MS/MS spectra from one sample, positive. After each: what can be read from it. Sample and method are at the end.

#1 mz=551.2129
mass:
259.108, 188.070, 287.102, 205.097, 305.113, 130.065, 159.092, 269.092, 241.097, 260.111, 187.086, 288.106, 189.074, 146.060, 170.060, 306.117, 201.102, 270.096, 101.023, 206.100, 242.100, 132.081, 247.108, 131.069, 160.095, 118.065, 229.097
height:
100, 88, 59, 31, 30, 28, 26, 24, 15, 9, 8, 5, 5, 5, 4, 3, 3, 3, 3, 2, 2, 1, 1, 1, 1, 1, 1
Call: Low-mass fragments fit 159.092 C10H11N2+, 130.065 C9H8N+. Possible markers: 159.092 (tryptophan immonium), 130.065 (indole methylene). Eluted at 3.0 min.

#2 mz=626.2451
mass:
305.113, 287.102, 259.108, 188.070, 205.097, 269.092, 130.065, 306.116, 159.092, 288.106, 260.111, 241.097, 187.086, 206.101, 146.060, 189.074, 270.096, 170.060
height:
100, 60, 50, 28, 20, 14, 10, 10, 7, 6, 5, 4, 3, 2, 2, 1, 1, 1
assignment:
C15H17N2O5+, C15H15N2O4+, C14H15N2O3+, C11H10NO2+ (*C(Cc1c[nH]c2ccccc12)C(=O)O), C11H13N2O2+ (*NC(Cc1c[nH]c2ccccc12)C(=O)O), C15H13N2O3+, C9H8N+ indolylmethyl (quinolinium), -, C10H11N2+ tryptophan immonium, -, -, -, -, -, -, -, -, -
Call: Likely 2-(3-carboxypropanoylamino)-3-indol-3-ylpropanoic acid, O=C(O)CCC(=O)NC(Cc1c[nH]c2ccccc12)C(=O)O (C15H16N2O5, [2M+NH4]+). Likely class: Carboxylic acids and derivatives. This ion alone may not settle the call. Eluted at 3.0 min.

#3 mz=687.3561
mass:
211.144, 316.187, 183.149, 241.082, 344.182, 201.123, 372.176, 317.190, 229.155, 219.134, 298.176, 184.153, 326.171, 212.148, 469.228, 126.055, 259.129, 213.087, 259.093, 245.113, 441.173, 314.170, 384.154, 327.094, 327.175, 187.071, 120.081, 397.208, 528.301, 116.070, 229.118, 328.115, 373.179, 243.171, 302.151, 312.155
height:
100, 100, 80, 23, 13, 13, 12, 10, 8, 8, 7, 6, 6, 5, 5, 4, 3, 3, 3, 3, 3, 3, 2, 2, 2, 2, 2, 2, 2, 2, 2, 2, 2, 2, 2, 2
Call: Unknown. Eluted at 3.0 min.

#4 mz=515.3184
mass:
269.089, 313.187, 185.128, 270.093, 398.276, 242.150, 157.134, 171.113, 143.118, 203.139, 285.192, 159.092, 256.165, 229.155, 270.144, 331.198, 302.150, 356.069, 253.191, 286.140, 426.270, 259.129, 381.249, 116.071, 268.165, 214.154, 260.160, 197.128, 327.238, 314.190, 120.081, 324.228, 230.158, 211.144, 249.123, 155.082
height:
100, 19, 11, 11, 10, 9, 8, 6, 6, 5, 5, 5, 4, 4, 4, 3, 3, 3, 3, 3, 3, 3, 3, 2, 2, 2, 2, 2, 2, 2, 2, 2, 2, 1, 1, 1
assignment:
-, C14H25N4O4+, C9H17N2O2+, -, C19H36N5O4+, C11H20N3O3+, C8H17N2O+, C8H15N2O2+, C7H15N2O+, C9H19N2O3+, C13H25N4O3+, C10H11N2+, C12H22N3O3+, C11H21N2O3+, -, -, -, -, -, -, -, -, -, -, -, -, -, -, -, -, -, -, -, -, -, -
Call: Best ion formula, uncertain: C23H43N6O7+. This ion alone may not settle the call. Eluted at 3.0 min.

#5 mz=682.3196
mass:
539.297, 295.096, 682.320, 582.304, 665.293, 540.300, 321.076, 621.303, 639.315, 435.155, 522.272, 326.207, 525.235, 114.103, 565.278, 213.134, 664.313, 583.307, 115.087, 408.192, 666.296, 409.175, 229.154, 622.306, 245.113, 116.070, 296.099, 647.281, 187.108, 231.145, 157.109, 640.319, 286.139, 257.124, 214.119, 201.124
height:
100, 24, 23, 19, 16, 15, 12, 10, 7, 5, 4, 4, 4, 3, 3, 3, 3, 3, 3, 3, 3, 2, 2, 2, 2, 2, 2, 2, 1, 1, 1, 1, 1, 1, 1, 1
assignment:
-, -, C33H44N7O9+ precursor, C29H40N7O6+, C33H41N6O9+ (loss of NH3), -, -, C32H41N6O7+ (loss of CH3NO2), C32H43N6O8+ (loss of HNCO), C24H23N2O6+, -, -, -, -, -, -, -, -, -, -, -, -, -, -, -, -, -, -, -, -, -, -, -, -, -, -
Call: Best ion formula, uncertain: C33H44N7O9+. This scan alone may not settle the call. Eluted at 3.1 min.

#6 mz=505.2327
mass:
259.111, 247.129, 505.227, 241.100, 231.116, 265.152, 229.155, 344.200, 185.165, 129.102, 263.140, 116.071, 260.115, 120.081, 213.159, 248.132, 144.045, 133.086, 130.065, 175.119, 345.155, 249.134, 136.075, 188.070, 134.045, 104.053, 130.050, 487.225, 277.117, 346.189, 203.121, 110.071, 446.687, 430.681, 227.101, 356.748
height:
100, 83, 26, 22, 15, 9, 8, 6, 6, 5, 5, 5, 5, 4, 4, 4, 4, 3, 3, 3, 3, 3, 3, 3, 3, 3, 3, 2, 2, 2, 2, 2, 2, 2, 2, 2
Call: Tentative formulas, best first: C29H33N2O6+, score 0.54. The first would be C29H32N2O6 as [M+H]+. If C29H33N2O6+: fragments: 344.200 C24H26NO+, 263.140 C14H19N2O3+, 259.111 C19H15O+, 247.129 C10H19N2O5+, 241.100 C19H13+, 231.116 C18H15+, 229.155 C11H21N2O3+, 213.159 C11H21N2O2+, 185.165 C10H21N2O+, 129.102 C6H13N2O+, 120.081 C8H10N+, 116.071 C5H10NO2+. Eluted at 3.1 min.

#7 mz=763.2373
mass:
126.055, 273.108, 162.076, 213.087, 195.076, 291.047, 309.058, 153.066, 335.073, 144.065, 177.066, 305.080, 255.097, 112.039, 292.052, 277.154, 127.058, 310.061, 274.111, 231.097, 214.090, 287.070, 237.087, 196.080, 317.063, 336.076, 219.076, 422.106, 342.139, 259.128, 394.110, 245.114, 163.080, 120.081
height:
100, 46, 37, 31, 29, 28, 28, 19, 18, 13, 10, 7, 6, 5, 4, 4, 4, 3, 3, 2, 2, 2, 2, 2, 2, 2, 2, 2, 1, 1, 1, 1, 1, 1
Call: Low-mass fragments fit 144.065 C6H10NO3+, 112.039 C5H6NO2+. Eluted at 3.3 min.

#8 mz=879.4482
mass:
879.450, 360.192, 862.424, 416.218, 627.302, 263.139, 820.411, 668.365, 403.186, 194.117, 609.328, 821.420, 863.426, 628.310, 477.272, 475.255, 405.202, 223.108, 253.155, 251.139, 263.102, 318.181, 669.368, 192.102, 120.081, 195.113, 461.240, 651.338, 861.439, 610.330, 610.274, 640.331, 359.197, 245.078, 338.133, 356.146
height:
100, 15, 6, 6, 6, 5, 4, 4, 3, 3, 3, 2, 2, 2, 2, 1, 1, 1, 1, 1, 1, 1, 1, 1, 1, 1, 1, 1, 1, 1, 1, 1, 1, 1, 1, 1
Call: Precursor loses NH3 to 862.424. Low-mass fragments fit 120.081 C8H10N+. Eluted at 3.3 min.

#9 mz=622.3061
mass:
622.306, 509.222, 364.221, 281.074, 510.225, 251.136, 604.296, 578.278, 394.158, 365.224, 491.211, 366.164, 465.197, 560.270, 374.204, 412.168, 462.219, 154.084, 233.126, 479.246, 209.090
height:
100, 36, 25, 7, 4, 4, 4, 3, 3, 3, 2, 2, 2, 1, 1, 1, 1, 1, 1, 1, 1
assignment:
C27H45N5NaO10+ precursor, -, -, -, -, C11H20N2NaO3+, C27H43N5NaO9+ (loss of H2O), C25H41N5NaO9+ (loss of C2H4O), -, -, C21H32N4NaO8+, -, -, -, -, -, -, -, -, -, -
Call: Best ion formula, uncertain: C27H45N5NaO10+. Eluted at 3.5 min.

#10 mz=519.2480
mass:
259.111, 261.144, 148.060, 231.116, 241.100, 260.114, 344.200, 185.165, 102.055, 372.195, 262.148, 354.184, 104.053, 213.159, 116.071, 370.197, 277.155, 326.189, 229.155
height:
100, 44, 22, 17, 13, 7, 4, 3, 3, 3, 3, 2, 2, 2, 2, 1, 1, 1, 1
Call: Tentative formulas, best first: C30H35N2O6+, score 0.23. Eluted at 3.7 min.

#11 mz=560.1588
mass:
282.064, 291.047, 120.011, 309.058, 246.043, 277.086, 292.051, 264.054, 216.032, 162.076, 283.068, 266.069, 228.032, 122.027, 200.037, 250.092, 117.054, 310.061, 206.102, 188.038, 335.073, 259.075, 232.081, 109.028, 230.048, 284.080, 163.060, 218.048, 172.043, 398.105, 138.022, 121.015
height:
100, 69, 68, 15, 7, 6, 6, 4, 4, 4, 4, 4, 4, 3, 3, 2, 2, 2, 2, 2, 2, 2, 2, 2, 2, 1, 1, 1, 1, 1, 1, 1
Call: Tentative formulas, best first: C27H30NO10S+, score 0.67. If C27H30NO10S+: assigned ions: 309.058 C18H13O3S+, 291.047 C18H11O2S+, 282.064 C9H16NO7S+, 277.086 C18H13O3+, 264.054 C9H14NO6S+, 246.043 C9H12NO5S+, 216.032 C8H10NO4S+, 162.076 C6H12NO4+, 120.011 C3H6NO2S+. Eluted at 3.8 min.

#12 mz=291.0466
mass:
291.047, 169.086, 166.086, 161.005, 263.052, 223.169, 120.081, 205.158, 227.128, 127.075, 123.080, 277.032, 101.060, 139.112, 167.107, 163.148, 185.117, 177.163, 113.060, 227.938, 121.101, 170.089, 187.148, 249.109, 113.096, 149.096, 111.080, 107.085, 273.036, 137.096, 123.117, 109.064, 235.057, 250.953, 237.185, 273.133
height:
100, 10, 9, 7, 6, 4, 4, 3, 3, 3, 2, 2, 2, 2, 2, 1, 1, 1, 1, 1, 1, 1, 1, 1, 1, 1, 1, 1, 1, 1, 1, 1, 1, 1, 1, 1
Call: Precursor loses CO to 263.052. Low-mass fragments fit 123.080 C8H11O+, 107.085 C8H11+. Tentative formulas, best first: C10H15N2O4S2+, score 0.27. Eluted at 4.4 min.

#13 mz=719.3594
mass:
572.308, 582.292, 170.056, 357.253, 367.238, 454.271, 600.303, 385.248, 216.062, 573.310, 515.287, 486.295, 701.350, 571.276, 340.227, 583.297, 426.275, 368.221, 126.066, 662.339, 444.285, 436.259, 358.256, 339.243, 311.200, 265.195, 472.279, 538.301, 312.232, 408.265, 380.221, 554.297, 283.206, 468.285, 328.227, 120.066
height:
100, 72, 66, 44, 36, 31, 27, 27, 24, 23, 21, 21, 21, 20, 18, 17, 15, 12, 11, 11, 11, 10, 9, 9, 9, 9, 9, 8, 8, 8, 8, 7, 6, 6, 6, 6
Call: Precursor loses H2O to 701.350. Low-mass fragments fit 170.056 C6H8N3O3+, 126.066 C5H8N3O+, 120.066 C4H10NO3+. Eluted at 4.6 min.

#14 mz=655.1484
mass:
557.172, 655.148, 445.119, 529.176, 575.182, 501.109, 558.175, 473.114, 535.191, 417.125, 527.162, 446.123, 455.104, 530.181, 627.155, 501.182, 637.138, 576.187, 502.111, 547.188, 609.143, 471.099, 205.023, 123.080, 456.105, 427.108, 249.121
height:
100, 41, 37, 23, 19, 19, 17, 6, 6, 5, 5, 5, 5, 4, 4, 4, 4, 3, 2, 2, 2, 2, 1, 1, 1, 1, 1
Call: Precursor loses HPO3 to 575.182, H3PO4 to 557.172. Tentative formulas, best first: C22H32N4O17P+, score 0.41. Eluted at 4.6 min.

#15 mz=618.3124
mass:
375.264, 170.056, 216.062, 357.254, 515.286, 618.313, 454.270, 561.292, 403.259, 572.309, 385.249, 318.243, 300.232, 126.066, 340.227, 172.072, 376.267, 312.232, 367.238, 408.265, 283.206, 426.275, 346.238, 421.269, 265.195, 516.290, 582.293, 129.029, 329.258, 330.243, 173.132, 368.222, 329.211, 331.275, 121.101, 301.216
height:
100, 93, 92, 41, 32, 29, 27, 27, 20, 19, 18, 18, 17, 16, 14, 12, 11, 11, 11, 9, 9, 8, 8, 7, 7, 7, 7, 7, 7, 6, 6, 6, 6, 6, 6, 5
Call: Precursor loses CH2O2 to 572.309. Low-mass fragments fit 173.132 C13H17+, 172.072 C6H10N3O3+, 126.066 C5H8N3O+, 121.101 C9H13+. Eluted at 4.8 min.

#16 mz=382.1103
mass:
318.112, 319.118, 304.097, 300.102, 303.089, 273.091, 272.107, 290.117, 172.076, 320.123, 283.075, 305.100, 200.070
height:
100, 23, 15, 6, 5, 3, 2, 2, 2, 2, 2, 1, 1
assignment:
C20H16NO3+ (loss of CH4OS), -, C19H14NO3+ (loss of C2H6OS), C20H14NO2+ (loss of CH6O2S), -, -, -, -, -, -, -, -, -
Call: Best ion formula, uncertain: C21H20NO4S+. Eluted at 4.9 min.

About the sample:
Organism: Streptomyces sp.
Instrument: Q Exactive
Study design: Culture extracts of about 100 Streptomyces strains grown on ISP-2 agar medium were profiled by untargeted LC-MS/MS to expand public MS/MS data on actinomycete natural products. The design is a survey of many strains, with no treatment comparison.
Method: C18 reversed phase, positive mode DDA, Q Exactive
Time: 14 days
Material: culture extract
Medium: ISP-2 agar
Extract: methanol
Data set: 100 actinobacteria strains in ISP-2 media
Tags: Streptomyces, Natural Products, Actinobacteria
Repository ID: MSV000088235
